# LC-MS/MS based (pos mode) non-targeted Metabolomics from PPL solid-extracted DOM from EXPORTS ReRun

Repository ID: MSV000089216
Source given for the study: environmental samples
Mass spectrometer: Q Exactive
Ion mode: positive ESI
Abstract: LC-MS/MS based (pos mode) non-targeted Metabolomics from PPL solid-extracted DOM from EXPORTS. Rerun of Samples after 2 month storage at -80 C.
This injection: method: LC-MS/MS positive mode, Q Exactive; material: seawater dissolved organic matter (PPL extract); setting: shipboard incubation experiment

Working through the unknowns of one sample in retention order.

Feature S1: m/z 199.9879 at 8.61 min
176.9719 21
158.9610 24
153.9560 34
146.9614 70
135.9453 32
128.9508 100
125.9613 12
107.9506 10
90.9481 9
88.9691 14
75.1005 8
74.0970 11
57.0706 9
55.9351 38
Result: Likely inorganic or metal-containing ion.

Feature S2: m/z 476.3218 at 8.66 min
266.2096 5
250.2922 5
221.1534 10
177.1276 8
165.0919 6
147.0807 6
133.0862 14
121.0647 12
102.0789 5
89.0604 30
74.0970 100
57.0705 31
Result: By mass alone: 133.0862 C6H13O3+, 121.0647 C8H9O+, 74.0970 C4H12N+, 57.0705 C4H9+.

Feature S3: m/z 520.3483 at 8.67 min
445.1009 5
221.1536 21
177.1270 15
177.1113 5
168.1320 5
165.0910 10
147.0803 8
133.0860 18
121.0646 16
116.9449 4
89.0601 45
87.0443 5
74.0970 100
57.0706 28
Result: Ion formula probably C26H50NO9+.
Assigned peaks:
  m/z 221.1536 C14H21O2+
  m/z 177.1270 C12H17O+
  m/z 165.0910 C10H13O2+
  m/z 147.0803 C10H11O+
  m/z 133.0860 C6H13O3+
  m/z 121.0646 C8H9O+
  m/z 89.0601 C4H9O2+
  m/z 87.0443 C4H7O2+
  m/z 57.0706 C4H9+

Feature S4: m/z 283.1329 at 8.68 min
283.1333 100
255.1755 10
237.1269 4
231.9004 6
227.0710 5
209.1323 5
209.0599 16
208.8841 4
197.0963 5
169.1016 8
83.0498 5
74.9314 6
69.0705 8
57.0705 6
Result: Ion C18H19O3+, likely [M+H]+ of C18H18O3; structure open.
Candidates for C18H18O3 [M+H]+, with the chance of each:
  butyl 9-hydroxyfluorene-9-carboxylate, CCCCOC(=O)C1(O)c2ccccc2-c2ccccc21: 0.15
  7-(2H-chromen-3-yl)-3-methylocta-2,4,6-trienoic acid, CC(C=CC=C(C)C1=Cc2ccccc2OC1)=CC(=O)O: 0.03
  other: 0.82
Assigned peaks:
  m/z 283.1333 C18H19O3+ (precursor)
  m/z 227.0710 C14H11O3+ (loss of C4H8)
  m/z 209.1323 C16H17+ (loss of C2H2O3)
  m/z 209.0599 C14H9O2+ (loss of C4H10O)
  m/z 197.0963 C14H13O+ (loss of C4H6O2)
  m/z 169.1016 C13H13+
  m/z 83.0498 C5H7O+
  m/z 69.0705 C5H9+
  m/z 57.0705 C4H9+

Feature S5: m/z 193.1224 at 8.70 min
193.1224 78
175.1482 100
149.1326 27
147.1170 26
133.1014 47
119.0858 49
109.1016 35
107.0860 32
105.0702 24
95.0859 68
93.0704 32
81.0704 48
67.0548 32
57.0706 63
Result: Ion C12H17O2+, likely [M+H]+ of C12H16O2; structure open.
Assigned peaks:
  m/z 193.1224 C12H17O2+ (precursor)
  m/z 149.1326 C11H17+ (loss of CO2)
  m/z 147.1170 C11H15+ (loss of CH2O2)
  m/z 133.1014 C10H13+ (loss of C2H4O2)
  m/z 119.0858 C9H11+ (loss of C3H6O2)
  m/z 109.1016 C8H13+ (loss of C4H4O2)
  m/z 107.0860 C8H11+ (loss of C4H6O2)
  m/z 105.0702 C8H9+ (loss of C4H8O2)
  m/z 95.0859 C7H11+ (loss of C5H6O2)
  m/z 93.0704 C7H9+
  m/z 81.0704 C6H9+
  m/z 67.0548 C5H7+
  m/z 57.0706 C4H9+

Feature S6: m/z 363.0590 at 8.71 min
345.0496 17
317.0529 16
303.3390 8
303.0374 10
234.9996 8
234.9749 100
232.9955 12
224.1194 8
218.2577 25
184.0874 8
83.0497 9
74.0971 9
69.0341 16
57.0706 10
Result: Ion C18H20BrO3+, likely [M+H]+ of C18H19BrO3; structure open.
Assigned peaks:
  m/z 345.0496 C18H18BrO2+ (loss of H2O)
  m/z 234.9749 C11H8BrO+
  m/z 83.0497 C5H7O+
  m/z 69.0341 C4H5O+
  m/z 57.0706 C4H9+

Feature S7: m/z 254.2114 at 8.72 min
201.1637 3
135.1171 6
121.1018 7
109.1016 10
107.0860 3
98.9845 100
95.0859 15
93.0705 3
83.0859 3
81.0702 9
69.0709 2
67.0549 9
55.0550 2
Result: Ion formula C15H28NO2+; adduct and structure open. Much of the strong signal is not assigned to this ion.

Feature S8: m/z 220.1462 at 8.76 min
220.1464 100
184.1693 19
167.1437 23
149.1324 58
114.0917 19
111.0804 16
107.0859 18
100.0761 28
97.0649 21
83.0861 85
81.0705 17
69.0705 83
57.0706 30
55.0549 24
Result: Losses from the precursor: HCl to 184.1693. By mass alone: 167.1437 C11H19O+, 149.1324 C11H17+, 114.0917 C6H12NO+, 111.0804 C7H11O+, 107.0859 C8H11+, 100.0761 C5H10NO+, 97.0649 C6H9O+, 83.0861 C6H11+, 81.0705 C6H9+, 69.0705 C5H9+.

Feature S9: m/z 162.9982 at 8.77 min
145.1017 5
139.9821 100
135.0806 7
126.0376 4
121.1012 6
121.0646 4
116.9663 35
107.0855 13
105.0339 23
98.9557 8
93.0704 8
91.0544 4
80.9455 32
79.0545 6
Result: Likely inorganic or metal-containing ion. A better scan would help confirm this.

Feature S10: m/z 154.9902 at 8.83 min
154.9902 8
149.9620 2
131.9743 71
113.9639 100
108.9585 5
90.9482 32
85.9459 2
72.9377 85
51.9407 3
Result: Likely inorganic or metal-containing ion.

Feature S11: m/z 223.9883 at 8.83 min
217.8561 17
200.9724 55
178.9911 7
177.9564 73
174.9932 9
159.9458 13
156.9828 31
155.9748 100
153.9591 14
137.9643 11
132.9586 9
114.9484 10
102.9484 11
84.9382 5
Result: Likely inorganic or metal-containing ion.

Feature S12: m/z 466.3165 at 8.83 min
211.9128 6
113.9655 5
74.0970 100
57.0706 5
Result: Ion formula probably C26H44NO6+.
Candidates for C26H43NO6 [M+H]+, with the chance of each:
  C=CC1(C)CC(OC(=O)CO)C2(C)C(=O)C(CCC(=O)N(CC)CC)(CCC2C)C(C)C1O: 0.16
  other: 0.84
Assigned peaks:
  m/z 74.0970 C4H12N+
  m/z 57.0706 C4H9+

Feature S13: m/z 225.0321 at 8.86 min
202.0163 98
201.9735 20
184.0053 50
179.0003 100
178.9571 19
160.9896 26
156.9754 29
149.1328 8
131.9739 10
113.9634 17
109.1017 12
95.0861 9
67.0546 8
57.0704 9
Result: Probably not a sample metabolite as such: iron adduct ion, FeC8H13N2O2+.

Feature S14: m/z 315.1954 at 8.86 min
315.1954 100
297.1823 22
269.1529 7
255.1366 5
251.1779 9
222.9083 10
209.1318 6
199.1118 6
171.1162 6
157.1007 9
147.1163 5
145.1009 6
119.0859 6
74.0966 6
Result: Ion formula C20H27O3+; adduct and structure open.

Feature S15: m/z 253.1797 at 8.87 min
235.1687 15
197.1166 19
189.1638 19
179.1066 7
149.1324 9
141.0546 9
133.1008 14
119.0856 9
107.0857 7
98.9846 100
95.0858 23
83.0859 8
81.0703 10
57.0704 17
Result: Ion C15H25O3+, likely [M+H]+ of C15H24O3; structure open.

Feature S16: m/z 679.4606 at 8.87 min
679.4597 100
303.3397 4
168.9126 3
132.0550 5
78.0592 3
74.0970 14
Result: Ion formula C33H68NaO12+; adduct and structure open. Another ion of the same compound would help confirm this.

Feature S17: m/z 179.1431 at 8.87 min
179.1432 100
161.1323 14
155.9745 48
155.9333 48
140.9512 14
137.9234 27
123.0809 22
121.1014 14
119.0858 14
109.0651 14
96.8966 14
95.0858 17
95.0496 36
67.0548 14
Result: Ion C12H19O+, likely [M+H]+ of C12H18O; structure open.

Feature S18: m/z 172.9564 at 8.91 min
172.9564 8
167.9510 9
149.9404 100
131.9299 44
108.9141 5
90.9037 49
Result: Likely inorganic or metal-containing ion.

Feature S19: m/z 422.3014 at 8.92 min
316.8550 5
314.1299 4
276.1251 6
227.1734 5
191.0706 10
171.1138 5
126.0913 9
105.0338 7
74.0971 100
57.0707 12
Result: Tentative formulas, best first: C23H40N3O4+ 0.64. If right, neutral C23H39N3O4, [M+H]+. If C23H40N3O4+: assigned ions: 191.0706 C11H11O3+, 171.1138 C8H15N2O2+, 126.0913 C7H12NO+, 105.0338 C7H5O+, 74.0971 C4H12N+, 57.0707 C4H9+.

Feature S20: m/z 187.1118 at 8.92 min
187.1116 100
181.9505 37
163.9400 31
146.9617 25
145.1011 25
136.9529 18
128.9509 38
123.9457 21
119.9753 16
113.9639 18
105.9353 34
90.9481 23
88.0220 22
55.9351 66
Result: Ion formula C13H15O+; adduct and structure open. Another ion of the same compound would help confirm this. Much of the strong signal is not assigned to this ion.

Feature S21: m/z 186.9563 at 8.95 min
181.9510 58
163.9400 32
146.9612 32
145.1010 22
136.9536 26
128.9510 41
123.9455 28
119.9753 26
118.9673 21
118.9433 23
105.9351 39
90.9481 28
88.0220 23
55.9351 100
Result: Likely inorganic or metal-containing ion.

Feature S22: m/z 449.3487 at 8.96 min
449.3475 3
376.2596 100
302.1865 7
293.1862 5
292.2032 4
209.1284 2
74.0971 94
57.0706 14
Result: Tentative formulas, best first: C25H45N4O3+ 0.76. If right, neutral C25H44N4O3, [M+H]+. If C25H45N4O3+: main product ions: 376.2596 C21H34N3O3+, 293.1862 C16H25N2O3+, 74.0971 C4H12N+, 57.0706 C4H9+.

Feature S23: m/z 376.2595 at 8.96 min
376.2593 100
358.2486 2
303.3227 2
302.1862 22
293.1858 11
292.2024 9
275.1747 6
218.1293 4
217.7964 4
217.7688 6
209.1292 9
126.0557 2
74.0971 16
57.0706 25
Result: [M+H]+ of C21H33N3O3, probably CC(C)(C)C(=O)Nc1cc(NC(=O)C(C)(C)C)cc(NC(=O)C(C)(C)C)c1.
Candidates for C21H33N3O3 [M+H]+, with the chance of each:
  CC(C)(C)C(=O)Nc1cc(NC(=O)C(C)(C)C)cc(NC(=O)C(C)(C)C)c1: 0.72
  other: 0.28
Assigned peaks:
  m/z 376.2593 C21H34N3O3+ (precursor)
  m/z 302.1862 C17H24N3O2+ (loss of C4H10O)
  m/z 293.1858 C16H25N2O3+ (loss of C5H9N)
  m/z 292.2024 C16H26N3O2+ from *Nc1cc(NC(=O)C(C)(C)C)cc(NC(=O)C(C)(C)C)c1
  m/z 218.1293 C12H16N3O+
  m/z 209.1292 C11H17N2O2+
  m/z 126.0557 C6H8NO2+
  m/z 74.0971 C4H12N+
  m/z 57.0706 C4H9+ from *C(C)(C)C

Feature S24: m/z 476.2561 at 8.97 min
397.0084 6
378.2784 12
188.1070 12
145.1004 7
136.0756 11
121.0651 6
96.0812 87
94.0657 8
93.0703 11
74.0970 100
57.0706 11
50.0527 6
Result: By mass alone: 136.0756 C8H10NO+, 121.0651 C8H9O+, 96.0812 C6H10N+, 94.0657 C6H8N+, 93.0703 C7H9+, 74.0970 C4H12N+. Tentative formulas, best first: C26H39NO5P+ 0.40.

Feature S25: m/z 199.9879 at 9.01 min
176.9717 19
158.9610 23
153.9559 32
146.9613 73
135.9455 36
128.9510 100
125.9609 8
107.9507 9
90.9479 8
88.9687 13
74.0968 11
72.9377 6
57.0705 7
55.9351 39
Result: Likely inorganic or metal-containing ion.

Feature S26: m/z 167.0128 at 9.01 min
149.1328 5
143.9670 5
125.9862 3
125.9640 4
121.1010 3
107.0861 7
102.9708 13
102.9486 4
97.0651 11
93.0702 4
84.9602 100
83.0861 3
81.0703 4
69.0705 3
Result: Probably not a sample metabolite as such: calcium adduct ion, CaC5H7N2O2+.

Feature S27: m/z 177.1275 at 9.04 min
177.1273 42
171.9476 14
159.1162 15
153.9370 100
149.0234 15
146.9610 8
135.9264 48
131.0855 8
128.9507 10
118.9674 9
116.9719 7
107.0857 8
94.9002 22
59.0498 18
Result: Ion C12H17O+, likely [M+H]+ of C12H16O; structure open. Much of the strong signal is not assigned to this ion.

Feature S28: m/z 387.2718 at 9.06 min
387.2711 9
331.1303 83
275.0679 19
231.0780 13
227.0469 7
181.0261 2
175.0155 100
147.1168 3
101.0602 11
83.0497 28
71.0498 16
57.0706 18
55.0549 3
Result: Ion formula C19H40NaO6+; adduct and structure open. Another ion of the same compound would help confirm this.

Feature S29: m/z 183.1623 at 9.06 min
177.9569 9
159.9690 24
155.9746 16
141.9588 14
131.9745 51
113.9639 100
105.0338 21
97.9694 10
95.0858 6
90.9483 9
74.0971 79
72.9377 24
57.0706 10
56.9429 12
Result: By mass alone: 74.0971 C4H12N+.
